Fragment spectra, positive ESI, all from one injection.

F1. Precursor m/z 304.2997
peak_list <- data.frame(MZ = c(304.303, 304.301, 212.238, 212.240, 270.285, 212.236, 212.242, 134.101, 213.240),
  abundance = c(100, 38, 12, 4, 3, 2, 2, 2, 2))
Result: Best ion formula, uncertain: C21H38N+.
Chance of each structure for C21H38N [M]+: Benzododecinium, CCCCCCCCCCCC[N+](C)(C)Cc1ccccc1, p=0.29 | something else, p=0.71
Peak formulas, by exact mass: 212.236: C14H30N+ | 212.238: C14H30N+ | 304.301: C21H38N+ (precursor) | 304.303: C21H38N+ (precursor)

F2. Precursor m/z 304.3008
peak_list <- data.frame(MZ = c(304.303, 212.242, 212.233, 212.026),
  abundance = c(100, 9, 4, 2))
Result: Best ion formula, uncertain: C21H38N+.

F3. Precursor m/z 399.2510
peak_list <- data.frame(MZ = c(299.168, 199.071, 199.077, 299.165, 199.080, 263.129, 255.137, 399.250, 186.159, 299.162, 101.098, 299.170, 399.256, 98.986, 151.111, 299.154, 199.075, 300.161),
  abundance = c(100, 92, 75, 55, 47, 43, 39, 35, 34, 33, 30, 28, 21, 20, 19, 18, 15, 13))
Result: Best ion formula, uncertain: C18H40O7P+. Much of the strong signal is not assigned to this ion.

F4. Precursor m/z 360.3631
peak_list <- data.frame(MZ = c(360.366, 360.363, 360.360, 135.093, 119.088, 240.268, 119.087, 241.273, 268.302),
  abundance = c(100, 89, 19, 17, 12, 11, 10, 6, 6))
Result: Best ion formula, uncertain: C25H46N+. This scan alone may not settle the call.

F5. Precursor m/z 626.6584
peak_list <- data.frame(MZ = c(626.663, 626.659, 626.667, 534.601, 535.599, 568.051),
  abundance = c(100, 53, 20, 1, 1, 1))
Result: Ion C44H84N+, likely [M]+ of C44H84N; structure open.

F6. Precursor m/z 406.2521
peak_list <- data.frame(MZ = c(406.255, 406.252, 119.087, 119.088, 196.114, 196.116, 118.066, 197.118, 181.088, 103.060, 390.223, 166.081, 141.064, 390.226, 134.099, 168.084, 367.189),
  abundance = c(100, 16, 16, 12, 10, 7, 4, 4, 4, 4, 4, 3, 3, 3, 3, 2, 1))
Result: [M+H]+ of C30H31N, probably diAMS, CC(C)(c1ccccc1)c1ccc(Nc2ccc(C(C)(C)c3ccccc3)cc2)cc1.

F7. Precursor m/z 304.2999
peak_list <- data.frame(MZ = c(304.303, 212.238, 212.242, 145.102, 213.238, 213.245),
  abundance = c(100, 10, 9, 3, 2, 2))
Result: Best ion formula, uncertain: C21H38N+.

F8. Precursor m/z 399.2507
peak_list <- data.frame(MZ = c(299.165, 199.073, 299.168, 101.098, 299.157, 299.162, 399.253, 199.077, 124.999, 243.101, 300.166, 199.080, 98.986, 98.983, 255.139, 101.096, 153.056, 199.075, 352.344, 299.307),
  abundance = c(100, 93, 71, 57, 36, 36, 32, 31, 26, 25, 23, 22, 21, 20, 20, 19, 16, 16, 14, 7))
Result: Ion formula C18H40O7P+; adduct and structure open. Much of the strong signal is not assigned to this ion.

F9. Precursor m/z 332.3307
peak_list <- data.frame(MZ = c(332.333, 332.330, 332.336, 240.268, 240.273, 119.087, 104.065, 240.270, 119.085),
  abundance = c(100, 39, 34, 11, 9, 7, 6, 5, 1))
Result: Tentatively Benzyl-dimethyl-tetradecylammonium, CCCCCCCCCCCCCC[N+](C)(C)Cc1ccccc1 or a related isomer (C23H42N, [M]+). Class: Benzene and substituted derivatives.
Chance of each structure for C23H42N [M]+: Benzyl-dimethyl-tetradecylammonium, CCCCCCCCCCCCCC[N+](C)(C)Cc1ccccc1, p=0.62 | something else, p=0.38
Peak formulas, by exact mass: 119.085: C9H11+ | 119.087: C9H11+ | 240.268: C16H34N+ | 240.270: C16H34N+ | 332.330: C23H42N+ (precursor) | 332.333: C23H42N+ (precursor)

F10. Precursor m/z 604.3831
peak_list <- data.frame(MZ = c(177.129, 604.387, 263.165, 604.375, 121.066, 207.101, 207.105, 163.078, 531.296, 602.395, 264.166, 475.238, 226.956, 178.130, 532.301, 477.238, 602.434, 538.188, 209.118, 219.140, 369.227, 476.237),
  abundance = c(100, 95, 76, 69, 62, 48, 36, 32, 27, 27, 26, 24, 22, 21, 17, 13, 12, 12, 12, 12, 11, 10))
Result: Best ion formula, uncertain: C34H54NO8+. This scan alone may not settle the call.
Peak formulas, by exact mass: 121.066: C8H9O+ | 207.101: C12H15O3+ | 209.118: C12H17O3+ | 219.140: C14H19O2+ | 263.165: C16H23O3+ | 369.227: C20H33O6+ | 531.296: C30H43O8+ | 604.387: C34H54NO8+ (precursor)

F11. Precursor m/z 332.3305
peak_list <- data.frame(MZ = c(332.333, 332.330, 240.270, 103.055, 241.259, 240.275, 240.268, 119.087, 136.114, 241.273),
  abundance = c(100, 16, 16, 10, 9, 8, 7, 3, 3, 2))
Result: Tentatively Benzyl-dimethyl-tetradecylammonium, CCCCCCCCCCCCCC[N+](C)(C)Cc1ccccc1 or a related isomer (C23H42N, [M]+).
Chance of each structure for C23H42N [M]+: Benzyl-dimethyl-tetradecylammonium, CCCCCCCCCCCCCC[N+](C)(C)Cc1ccccc1, p=0.45 | something else, p=0.55
Peak formulas, by exact mass: 103.055: C8H7+ | 119.087: C9H11+ | 240.268: C16H34N+ | 240.270: C16H34N+ | 332.330: C23H42N+ (precursor) | 332.333: C23H42N+ (precursor)

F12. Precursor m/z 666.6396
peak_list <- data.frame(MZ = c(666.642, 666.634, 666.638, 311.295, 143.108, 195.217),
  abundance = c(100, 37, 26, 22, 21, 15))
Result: Best ion formula, uncertain: C42H84NO4+.
Peak formulas, by exact mass: 143.108: C8H15O2+ | 311.295: C20H39O2+ | 666.634: C42H84NO4+ (precursor) | 666.638: C42H84NO4+ (precursor) | 666.642: C42H84NO4+ (precursor)

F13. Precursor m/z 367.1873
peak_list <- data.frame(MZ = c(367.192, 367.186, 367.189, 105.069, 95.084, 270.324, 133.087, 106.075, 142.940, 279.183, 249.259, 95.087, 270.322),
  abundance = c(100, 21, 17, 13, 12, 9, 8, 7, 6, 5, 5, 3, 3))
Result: Best ion formula, uncertain: C21H28NaO4+.
Chance of each structure for C21H28O4 [M+Na]+: 11-Nor-9-carboxy-.DELTA.9-THC, CCCCCc1cc(O)c2c(c1)OC(C)(C)C1CCC(C(=O)O)=CC21, p=0.26 | something else, p=0.74
Peak formulas, by exact mass: 95.087: C7H11+ | 367.186: C21H28NaO4+ (precursor) | 367.189: C21H28NaO4+ (precursor)

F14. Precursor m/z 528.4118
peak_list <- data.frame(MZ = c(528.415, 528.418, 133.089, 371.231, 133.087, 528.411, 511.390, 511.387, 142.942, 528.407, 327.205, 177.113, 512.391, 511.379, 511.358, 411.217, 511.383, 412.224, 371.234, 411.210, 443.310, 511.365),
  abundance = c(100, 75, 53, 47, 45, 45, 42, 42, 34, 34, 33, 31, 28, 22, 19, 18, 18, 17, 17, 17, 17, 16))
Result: Best ion formula, uncertain: C26H58NO9+.

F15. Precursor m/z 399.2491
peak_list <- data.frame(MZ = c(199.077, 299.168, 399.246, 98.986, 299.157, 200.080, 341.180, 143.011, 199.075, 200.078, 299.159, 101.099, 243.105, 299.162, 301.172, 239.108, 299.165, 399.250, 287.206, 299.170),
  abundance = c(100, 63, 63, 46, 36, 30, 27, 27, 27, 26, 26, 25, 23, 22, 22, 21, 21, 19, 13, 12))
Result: Best ion formula, uncertain: C18H40O7P+. Much of the strong signal is not assigned to this ion.

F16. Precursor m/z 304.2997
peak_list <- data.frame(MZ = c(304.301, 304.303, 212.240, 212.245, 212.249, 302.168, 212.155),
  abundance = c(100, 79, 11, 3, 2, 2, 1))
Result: Best ion formula, uncertain: C21H38N+.

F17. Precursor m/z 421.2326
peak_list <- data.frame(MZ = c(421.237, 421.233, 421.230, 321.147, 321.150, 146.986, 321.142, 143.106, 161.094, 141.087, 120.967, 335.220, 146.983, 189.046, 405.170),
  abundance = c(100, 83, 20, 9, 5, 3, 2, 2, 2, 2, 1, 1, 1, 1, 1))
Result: Ion formula C18H39NaO7P+; adduct and structure open. This scan alone may not settle the call.

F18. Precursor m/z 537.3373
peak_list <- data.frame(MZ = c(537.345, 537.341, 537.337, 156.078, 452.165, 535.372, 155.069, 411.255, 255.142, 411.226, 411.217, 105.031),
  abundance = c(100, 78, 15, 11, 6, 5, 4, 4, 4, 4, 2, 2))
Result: Tentatively CC(C)(C)CC(C)(C)c1ccc(OCCOCCOCCOCCOCCOCCOCCO)cc1 (C28H50O8, [M+Na]+).
Chance of each structure for C28H50O8 [M+Na]+: CC(C)(C)CC(C)(C)c1ccc(OCCOCCOCCOCCOCCOCCOCCO)cc1, p=0.63 | something else, p=0.37
Peak formulas, by exact mass: 105.031: C5H6NaO+ | 155.069: C6H12NaO3+ | 255.142: C10H23O7+ | 537.337: C28H50NaO8+ (precursor) | 537.341: C28H50NaO8+ (precursor) | 537.345: C28H50NaO8+ (precursor)

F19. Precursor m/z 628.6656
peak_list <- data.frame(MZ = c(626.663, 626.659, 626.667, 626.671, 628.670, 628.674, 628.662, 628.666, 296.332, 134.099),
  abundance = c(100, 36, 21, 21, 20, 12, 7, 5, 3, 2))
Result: Reads as inorganic or metal-containing ion.

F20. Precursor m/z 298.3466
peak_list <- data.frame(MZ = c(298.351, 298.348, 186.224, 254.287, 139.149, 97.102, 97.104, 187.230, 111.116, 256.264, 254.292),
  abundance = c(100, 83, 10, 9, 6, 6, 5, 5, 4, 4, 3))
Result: Best ion formula, uncertain: C20H44N+.

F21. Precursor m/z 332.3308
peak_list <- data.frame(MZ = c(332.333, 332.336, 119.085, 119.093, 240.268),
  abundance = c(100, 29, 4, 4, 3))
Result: Best ion formula, uncertain: C23H42N+.
Peak formulas, by exact mass: 119.085: C9H11+ | 240.268: C16H34N+ | 332.333: C23H42N+ (precursor)

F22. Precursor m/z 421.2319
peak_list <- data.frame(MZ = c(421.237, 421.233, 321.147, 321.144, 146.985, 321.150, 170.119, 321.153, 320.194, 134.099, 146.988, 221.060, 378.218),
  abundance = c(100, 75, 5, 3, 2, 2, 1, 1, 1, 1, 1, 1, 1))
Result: Ion formula C18H39NaO7P+; adduct and structure open. This ion alone may not settle the call.

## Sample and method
Instrument: timsTOF fleX
Run details: run type: blank; method: timsTOF fleX
Study: TIMSCONVERT Raw Data LC-TIMS-MS/MS MALDI-TIMS-qTOF-DD MAALDI-TIMS-qTOF-IMS
Keywords: timsconvert, penicillium, vibrio cholerae
